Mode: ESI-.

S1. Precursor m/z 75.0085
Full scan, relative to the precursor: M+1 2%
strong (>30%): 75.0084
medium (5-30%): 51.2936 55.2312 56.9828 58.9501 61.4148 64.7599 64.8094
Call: The ion is C2H3O3-. Possibly formed in the source. tR 473 s. Collision energy 35.

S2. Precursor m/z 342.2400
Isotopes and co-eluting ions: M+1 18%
strong (>30%): 116.0714 [C5H10NO2-] 130.0870 [C6H12NO2-] 342.2393 [C17H32N3O4- (precursor)]
medium (5-30%): 53.0202 67.0738 83.0399 87.9342 115.0872 [C5H11N2O-] 116.9284 129.1035 [C6H13N2O-] 132.0058 156.8178 185.1655 [C10H21N2O-] 218.1885
Call: Best ion formula, uncertain: C17H32N3O4-. tR 468 s. Collision energy 35.
Possible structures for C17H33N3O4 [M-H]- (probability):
Ile-Ile-Val, CCC(C)C(N)C(=O)NC(C(=O)NC(C(=O)O)C(C)C)C(C)CC: 0.05
Val-Ile-Ile, CCC(C)C(NC(=O)C(NC(=O)C(N)C(C)C)C(C)CC)C(=O)O: 0.05
Leu-Val-Ile, CCC(C)C(NC(=O)C(NC(=O)C(N)CC(C)C)C(C)C)C(=O)O: 0.04
Val-Leu-Ile, CCC(C)C(NC(=O)C(CC(C)C)NC(=O)C(N)C(C)C)C(=O)O: 0.03
something else: 0.83

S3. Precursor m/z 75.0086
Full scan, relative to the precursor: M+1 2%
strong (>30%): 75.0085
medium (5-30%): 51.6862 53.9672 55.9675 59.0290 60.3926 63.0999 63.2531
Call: The ion is C2H3O3-. This scan alone may not settle the call. tR 468 s. Collision energy 35.

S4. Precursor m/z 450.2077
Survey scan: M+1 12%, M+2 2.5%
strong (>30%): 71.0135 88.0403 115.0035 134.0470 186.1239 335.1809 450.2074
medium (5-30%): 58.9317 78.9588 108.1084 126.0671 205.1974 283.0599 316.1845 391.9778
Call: The ion is C21H29N4O7-. The selected precursor is its M+1 isotope peak. tR 473 s. Collision energy 35.

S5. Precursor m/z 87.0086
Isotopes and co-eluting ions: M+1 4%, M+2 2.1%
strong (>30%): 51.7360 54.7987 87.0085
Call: Best ion formula, uncertain: C3H3O3-. This scan alone may not settle the call. tR 471 s. Collision energy 35.

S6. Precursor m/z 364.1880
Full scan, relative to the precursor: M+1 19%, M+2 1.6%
strong (>30%): 164.0713 [C9H10NO2-] 186.1247 [C8H16N3O2-] 334.1769 [C17H24N3O4- loss of CH2O] 364.1869 [C18H26N3O5- (precursor)]
medium (5-30%): 51.9380 59.0136 [C2H3O2-] 63.0252 73.0405 [C2H5N2O-] 87.0085 [C3H3O3-] 100.9560 138.0972 147.0445 [C9H7O2-] 169.0979 [C8H13N2O2-] 173.9691 230.9553
Call: [M-H]- of C18H27N3O5; a weak lead is Leu-Ser-Phe, CC(C)CC(N)C(=O)NC(CO)C(=O)NC(Cc1ccccc1)C(=O)O or something close to it. Class: Polypeptides. tR 470 s. Collision energy 35.
Possible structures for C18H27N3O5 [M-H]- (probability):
Leu-Ser-Phe, CC(C)CC(N)C(=O)NC(CO)C(=O)NC(Cc1ccccc1)C(=O)O: 0.19
Ile-Ser-Phe, CCC(C)C(N)C(=O)NC(CO)C(=O)NC(Cc1ccccc1)C(=O)O: 0.10
something else: 0.71

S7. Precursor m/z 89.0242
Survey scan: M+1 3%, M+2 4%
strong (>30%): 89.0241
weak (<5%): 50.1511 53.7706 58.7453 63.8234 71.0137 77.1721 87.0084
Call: Ion C3H5O3-, likely [M-H]- of C3H6O3; structure open. tR 475 s. Collision energy 35.

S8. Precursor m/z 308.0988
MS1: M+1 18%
strong (>30%): 87.0084 [C3H3O3-]
medium (5-30%): 81.9190 98.0608 [C5H8NO-] 113.0865 116.9281 136.9226 149.9660 149.9734 149.9815 149.9898 149.9978 150.0058 150.9934 170.0457 [C7H8NO4-]
Call: [M-H]- of C11H19NO9; best candidate, uncertain: N-acetylneuraminate, CC(=O)NC1C(O)CC(O)(C(=O)O)OC1C(O)C(O)CO. tR 475 s. Collision energy 35.
Possible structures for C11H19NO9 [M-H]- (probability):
N-acetylneuraminate, CC(=O)NC1C(O)CC(O)(C(=O)O)OC1C(O)C(O)CO: 0.66
Aceneuramic acid, CC(=O)NC(C(O)CC(=O)C(=O)O)C(O)C(O)C(O)CO: 0.06
something else: 0.28

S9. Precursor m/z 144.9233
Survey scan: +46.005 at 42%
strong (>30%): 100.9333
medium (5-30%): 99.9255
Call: Reads as inorganic or metal-containing ion. tR 466 s. Collision energy 35.

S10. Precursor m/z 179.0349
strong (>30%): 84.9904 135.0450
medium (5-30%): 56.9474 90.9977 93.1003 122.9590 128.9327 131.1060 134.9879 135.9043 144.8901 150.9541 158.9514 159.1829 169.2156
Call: Ion C9H7O4-, likely [M-H]- of C9H8O4; structure open. Some main peaks are unassigned, so the spectrum may be mixed. The spectrum may be mixed. tR 471 s. Collision energy 35.

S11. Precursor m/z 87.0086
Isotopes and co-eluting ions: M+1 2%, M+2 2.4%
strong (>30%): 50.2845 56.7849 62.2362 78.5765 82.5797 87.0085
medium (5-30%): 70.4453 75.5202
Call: The ion is C3H3O3-. Possibly formed in the source. Some main peaks are unassigned, so the spectrum may be mixed. tR 476 s. Collision energy 35.

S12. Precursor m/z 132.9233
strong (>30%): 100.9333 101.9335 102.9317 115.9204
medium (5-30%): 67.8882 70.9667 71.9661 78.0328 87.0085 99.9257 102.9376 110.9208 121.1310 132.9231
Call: Reads as inorganic or metal-containing ion. tR 475 s. Collision energy 35.

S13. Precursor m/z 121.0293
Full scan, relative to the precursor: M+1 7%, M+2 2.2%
strong (>30%): 121.0292 [C7H5O2- (precursor)]
medium (5-30%): 75.0085 92.0264 [C6H4O-•] 93.0345 [C6H5O- loss of CO]
weak (<5%): 59.9774 61.9362 111.0426
Call: [M-H]- of C7H6O2; best candidate, uncertain: 4-hydroxybenzaldehyde, O=Cc1ccc(O)cc1. This scan alone may not settle the call. tR 468 s. Collision energy 35.
Possible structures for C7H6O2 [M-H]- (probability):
4-hydroxybenzaldehyde, O=Cc1ccc(O)cc1: 0.61
3-Hydroxybenzaldehyde, O=Cc1cccc(O)c1: 0.17
something else: 0.22

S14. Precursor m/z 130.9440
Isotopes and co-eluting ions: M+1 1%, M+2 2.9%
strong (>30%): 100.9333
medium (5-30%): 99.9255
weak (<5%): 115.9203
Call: Reads as inorganic or metal-containing ion. tR 468 s. Collision energy 35.

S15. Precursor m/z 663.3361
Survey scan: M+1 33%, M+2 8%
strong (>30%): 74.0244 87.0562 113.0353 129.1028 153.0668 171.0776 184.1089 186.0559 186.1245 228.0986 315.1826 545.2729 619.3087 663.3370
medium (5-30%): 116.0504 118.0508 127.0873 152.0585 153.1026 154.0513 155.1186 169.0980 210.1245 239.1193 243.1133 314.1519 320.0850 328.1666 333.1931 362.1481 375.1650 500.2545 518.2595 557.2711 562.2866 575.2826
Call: No confident formula. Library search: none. tR 473 s. Collision energy 35.

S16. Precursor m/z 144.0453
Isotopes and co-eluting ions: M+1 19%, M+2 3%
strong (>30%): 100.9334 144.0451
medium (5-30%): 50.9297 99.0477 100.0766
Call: The ion is C9H6NO-. This scan alone may not settle the call. Some main peaks are unassigned, so the spectrum may be mixed. tR 468 s. Collision energy 35.

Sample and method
Organism or sample type: Homo sapiens
Acquired on: Thermo Fusion Tribrid Orbitrap
Run details: treatment: before FMT-AID; clinical group: ulcerative colitis; material: colon biopsy; factor: Pre-FMT; sample source: Biopsy; chromatography: Reversed phase; ACQUITY UPLC CSH C18 (100 x 1 mm, 1.7 um)
Study: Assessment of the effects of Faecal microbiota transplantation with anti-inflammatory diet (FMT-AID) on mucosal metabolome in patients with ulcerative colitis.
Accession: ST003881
